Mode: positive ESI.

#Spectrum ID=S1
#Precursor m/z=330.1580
330.158 [1.00] = C19H21N3NaO+ (precursor)
149.057 [0.33] = C7H7N3O+•
175.042 [0.09]
255.097 [0.07]
302.055 [0.05]
295.133 [0.04]
150.063 [0.04]
240.079 [0.04]
149.023 [0.04]
231.073 [0.04]
272.915 [0.03]
313.127 [0.03]
317.103 [0.03]
147.026 [0.03]
174.976 [0.03]
282.941 [0.03]
221.033 [0.03]
283.132 [0.03]
175.015 [0.03]
96.091 [0.02]
251.145 [0.02]
256.097 [0.02]
Result: C19H21N3NaO+; most likely C19H21N3O as [M+Na]+. No structure assigned. Another ion of the same compound would help confirm this. Confidence 0.71. Retention time: 5.2 min.

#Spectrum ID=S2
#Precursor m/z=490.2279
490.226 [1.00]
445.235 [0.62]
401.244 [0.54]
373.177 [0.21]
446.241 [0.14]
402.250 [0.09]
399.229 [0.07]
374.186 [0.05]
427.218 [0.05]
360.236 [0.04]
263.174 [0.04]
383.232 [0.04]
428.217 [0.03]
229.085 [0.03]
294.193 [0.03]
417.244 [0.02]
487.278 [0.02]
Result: C28H34NaO6+; most likely C28H34O6 as [M+Na]+. No structure assigned. The selected precursor is its M+1 isotope peak. Confidence 0.75. Retention time: 5.6 min.

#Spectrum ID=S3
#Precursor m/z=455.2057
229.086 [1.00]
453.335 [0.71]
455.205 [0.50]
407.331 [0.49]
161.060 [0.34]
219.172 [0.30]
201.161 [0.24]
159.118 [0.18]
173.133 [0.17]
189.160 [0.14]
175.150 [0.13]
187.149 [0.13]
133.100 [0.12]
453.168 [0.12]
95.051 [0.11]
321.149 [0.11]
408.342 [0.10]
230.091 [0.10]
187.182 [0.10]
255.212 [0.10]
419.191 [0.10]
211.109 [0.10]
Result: Ion formula probably C26H31O7+. Retention time: 5.8 min.

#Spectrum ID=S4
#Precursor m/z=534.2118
259.096 [1.00] = C15H15O4+
306.147 [0.28] = C17H22O5+•
260.096 [0.20]
307.150 [0.08]
281.077 [0.07]
181.085 [0.05] = C10H13O3+
230.051 [0.04]
229.047 [0.04]
227.071 [0.03]
261.105 [0.03]
213.054 [0.03]
306.097 [0.03]
299.090 [0.02]
251.070 [0.02]
243.065 [0.02]
351.070 [0.02]
324.161 [0.02]
453.759 [0.02]
244.074 [0.02]
Result: Ion formula probably C30H32NO8+. Confidence 0.68. Retention time: 5.8 min.

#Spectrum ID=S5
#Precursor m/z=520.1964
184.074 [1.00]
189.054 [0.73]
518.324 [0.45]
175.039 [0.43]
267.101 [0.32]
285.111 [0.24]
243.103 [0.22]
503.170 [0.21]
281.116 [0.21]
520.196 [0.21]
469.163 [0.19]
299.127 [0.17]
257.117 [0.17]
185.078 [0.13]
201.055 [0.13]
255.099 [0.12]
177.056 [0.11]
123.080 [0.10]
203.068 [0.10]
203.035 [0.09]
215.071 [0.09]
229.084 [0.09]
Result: Losses from the precursor: NH3 to 503.170. Fragments with one fitting formula: 123.080 C8H11O+. No formula scored well. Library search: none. Retention time: 6.3 min.

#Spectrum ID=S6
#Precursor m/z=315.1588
175.038 [1.00] = C10H7O3+
297.148 [0.40] = C19H21O3+
149.059 [0.38] = C9H9O2+
282.096 [0.24]
176.042 [0.17]
147.045 [0.14] = C9H7O2+
291.095 [0.10]
315.161 [0.09] = C19H23O4+ (precursor)
109.097 [0.08]
150.059 [0.07]
241.086 [0.07] = C15H13O3+
294.108 [0.07]
229.085 [0.07] = C14H13O3+
253.084 [0.07]
177.053 [0.06]
95.084 [0.06]
110.100 [0.06]
255.104 [0.05]
213.054 [0.05] = C13H9O3+
189.058 [0.05]
275.128 [0.04]
105.033 [0.04] = C7H5O+
Result: C19H23O4+; most likely C19H22O4 as [M+H]+. No structure assigned. Confidence 0.81. Retention time: 4.8 min.

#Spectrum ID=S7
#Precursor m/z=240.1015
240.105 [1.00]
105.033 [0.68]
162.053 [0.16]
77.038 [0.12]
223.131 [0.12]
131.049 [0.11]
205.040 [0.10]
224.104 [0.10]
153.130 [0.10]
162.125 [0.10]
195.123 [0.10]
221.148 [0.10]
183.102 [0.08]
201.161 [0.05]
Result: Losses from the precursor: C6H6 to 162.053. Tentative formulas, best first: C15H14NO2+, score 0.69. Top candidate: [M+H]+ of C15H13NO2. Under C15H14NO2+: fragments: 131.049 C9H7O+, 105.033 C7H5O+, 77.038 C6H5+. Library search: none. Retention time: 5.7 min.

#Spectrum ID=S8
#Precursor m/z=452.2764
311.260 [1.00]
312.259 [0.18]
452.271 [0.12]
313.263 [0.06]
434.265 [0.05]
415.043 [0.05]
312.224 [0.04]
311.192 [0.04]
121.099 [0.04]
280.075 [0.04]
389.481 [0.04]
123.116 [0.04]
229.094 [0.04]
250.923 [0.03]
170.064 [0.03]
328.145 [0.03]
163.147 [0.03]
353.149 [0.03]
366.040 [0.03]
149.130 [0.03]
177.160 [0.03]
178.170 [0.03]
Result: Ion formula C21H43NO7P+; adduct and structure open. Retention time: 6.4 min.

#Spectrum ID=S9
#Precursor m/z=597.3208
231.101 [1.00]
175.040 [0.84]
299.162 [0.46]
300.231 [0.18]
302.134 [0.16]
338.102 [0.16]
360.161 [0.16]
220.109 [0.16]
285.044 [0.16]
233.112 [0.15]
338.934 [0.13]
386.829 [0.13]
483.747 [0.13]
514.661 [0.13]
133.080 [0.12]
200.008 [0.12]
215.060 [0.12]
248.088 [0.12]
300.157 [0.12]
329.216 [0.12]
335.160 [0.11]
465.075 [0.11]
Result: Ion formula C38H45O6+; adduct and structure open. A better scan would help confirm this. Retention time: 8.2 min.

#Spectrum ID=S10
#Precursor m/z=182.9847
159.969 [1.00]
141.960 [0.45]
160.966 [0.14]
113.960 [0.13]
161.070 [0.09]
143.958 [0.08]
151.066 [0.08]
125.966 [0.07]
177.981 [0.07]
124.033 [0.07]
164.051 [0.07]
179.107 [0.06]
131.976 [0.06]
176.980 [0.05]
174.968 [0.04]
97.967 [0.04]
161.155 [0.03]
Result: Likely inorganic or metal-containing ion. Confidence 0.80. Retention time: 5.0 min.

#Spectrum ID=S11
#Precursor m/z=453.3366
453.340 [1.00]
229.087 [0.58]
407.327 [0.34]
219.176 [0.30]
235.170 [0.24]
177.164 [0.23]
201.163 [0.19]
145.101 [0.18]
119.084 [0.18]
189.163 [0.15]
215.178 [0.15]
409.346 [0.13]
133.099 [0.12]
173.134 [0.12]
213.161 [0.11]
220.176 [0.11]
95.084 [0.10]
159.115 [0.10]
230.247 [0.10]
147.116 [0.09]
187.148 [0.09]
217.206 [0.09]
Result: Losses from the precursor: CO2 to 409.346. No formula scored well. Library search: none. Retention time: 5.8 min.

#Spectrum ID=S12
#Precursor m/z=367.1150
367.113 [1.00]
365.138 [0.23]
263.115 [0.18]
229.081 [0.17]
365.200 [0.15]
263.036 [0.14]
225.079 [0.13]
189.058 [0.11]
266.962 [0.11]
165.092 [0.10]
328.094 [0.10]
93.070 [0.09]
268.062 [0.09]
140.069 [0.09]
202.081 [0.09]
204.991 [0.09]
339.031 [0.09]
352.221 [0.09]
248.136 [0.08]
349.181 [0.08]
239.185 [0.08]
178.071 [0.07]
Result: Ion formula C19H20NaO6+; adduct and structure open. Another ion of the same compound would help confirm this. Retention time: 5.7 min.

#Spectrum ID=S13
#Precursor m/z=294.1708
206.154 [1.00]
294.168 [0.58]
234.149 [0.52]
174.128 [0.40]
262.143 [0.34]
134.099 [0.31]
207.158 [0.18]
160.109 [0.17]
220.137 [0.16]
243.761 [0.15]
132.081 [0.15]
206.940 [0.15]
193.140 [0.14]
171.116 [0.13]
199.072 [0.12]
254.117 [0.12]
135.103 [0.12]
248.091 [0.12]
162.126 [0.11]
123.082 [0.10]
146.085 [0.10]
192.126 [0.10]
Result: Losses from the precursor: C2H4O2 to 234.149. Fragments with one fitting formula: 171.116 C13H15+. No formula scored well. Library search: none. Retention time: 5.0 min.

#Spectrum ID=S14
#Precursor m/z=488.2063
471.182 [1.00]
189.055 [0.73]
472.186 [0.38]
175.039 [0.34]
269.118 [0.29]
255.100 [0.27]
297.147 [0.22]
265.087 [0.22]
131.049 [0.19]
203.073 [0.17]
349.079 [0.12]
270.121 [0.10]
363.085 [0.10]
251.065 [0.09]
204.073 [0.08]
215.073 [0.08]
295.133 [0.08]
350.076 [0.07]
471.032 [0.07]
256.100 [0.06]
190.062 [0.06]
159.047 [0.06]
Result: Ion formula C29H30NO6+; adduct and structure open. Retention time: 6.7 min.

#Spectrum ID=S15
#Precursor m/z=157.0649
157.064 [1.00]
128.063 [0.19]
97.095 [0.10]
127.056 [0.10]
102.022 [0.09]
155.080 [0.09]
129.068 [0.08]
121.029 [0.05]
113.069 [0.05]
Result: Ion formula C11H9O+; adduct and structure open. May be an in-source fragment. Retention time: 4.6 min.

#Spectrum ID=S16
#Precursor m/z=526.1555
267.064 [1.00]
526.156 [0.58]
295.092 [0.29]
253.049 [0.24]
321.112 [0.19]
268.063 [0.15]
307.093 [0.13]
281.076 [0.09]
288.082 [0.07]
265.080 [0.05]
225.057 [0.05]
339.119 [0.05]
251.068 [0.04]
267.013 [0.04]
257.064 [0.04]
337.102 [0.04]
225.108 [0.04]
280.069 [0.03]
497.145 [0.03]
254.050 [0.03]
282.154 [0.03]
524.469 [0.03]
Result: Tentative formulas, best first: C20H30N3NaO10P+, score 0.25. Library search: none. Retention time: 6.4 min.

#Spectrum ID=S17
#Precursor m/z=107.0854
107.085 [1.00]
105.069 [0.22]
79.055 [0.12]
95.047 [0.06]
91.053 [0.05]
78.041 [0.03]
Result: Ion formula C8H11+; adduct and structure open. May be an in-source fragment. Retention time: 8.0 min.

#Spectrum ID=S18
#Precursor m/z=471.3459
245.118 [1.00] = C15H17O3+
229.086 [0.33] = C14H13O3+
471.347 [0.25] = C30H47O4+ (precursor)
246.122 [0.19]
453.330 [0.19]
381.272 [0.16]
399.289 [0.14] = C26H39O3+
205.162 [0.07]
189.056 [0.07]
133.101 [0.06] = C10H13+
147.113 [0.06]
175.040 [0.05]
435.325 [0.05] = C30H43O2+
404.157 [0.05]
353.165 [0.05]
349.141 [0.04]
438.307 [0.04]
141.073 [0.04]
163.116 [0.04]
181.104 [0.04]
335.296 [0.04]
123.078 [0.04]
Result: Ion formula probably C30H47O4+. Confidence 0.88. Retention time: 6.6 min.

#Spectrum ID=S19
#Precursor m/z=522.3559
184.073 [1.00] = C5H15NO4P+
522.357 [0.53] = C26H53NO7P+ (precursor)
185.079 [0.07]
125.001 [0.05]
498.503 [0.04]
186.074 [0.03]
503.201 [0.03]
280.142 [0.03]
504.339 [0.03]
504.200 [0.02]
458.169 [0.02]
Result: Ion formula C26H53NO7P+; adduct and structure open. Class: Glycerophospholipids. A better scan would help confirm this. Confidence 0.96. Retention time: 7.4 min.

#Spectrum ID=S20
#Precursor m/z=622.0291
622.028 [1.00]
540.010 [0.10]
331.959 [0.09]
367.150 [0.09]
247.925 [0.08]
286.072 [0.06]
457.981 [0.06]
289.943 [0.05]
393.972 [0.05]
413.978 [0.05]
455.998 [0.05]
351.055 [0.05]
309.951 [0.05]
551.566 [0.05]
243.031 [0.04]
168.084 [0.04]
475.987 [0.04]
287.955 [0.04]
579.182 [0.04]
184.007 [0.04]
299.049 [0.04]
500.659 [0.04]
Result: No formula scored well. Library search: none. Retention time: 7.2 min.

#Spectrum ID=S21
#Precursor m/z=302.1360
302.136 [1.00] = C15H21NNaO4+ (precursor)
199.110 [0.57] = C12H16NaO+
184.081 [0.13]
198.100 [0.13]
156.085 [0.12]
169.061 [0.11] = C10H10NaO+
128.055 [0.10]
141.068 [0.09]
195.168 [0.09]
156.063 [0.08] = C5H11NNaO3+
283.114 [0.08]
155.073 [0.08] = C11H9N+•
146.072 [0.07] = C10H10O+•
171.077 [0.07] = C10H12NaO+
179.060 [0.07]
218.045 [0.07]
113.058 [0.06]
170.101 [0.06]
287.074 [0.06]
158.073 [0.06] = C11H10O+•
166.073 [0.06]
229.038 [0.06]
Result: Ion formula probably C15H21NNaO4+. Confidence 0.60. Retention time: 5.7 min.

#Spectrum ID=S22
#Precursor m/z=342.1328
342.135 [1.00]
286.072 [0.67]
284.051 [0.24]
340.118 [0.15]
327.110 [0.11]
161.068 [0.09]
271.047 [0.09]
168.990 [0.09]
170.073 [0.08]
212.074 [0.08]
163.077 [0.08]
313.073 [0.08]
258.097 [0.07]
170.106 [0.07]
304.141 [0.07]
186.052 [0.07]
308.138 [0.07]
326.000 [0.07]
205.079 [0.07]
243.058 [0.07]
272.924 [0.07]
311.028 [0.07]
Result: Ion formula probably C19H20NO5+. A better scan would help confirm this. Retention time: 5.1 min.

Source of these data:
Organism or sample type: Citrus sinensis
MS platform: maXis 4G
Preparation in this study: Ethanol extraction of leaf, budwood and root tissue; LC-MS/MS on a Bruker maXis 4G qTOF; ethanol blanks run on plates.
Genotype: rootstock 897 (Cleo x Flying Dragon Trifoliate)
Extract: ethanol
Disease rating: 1
Strain: Ruby Red scion
Setting: orchard grove
Material: Roots
Data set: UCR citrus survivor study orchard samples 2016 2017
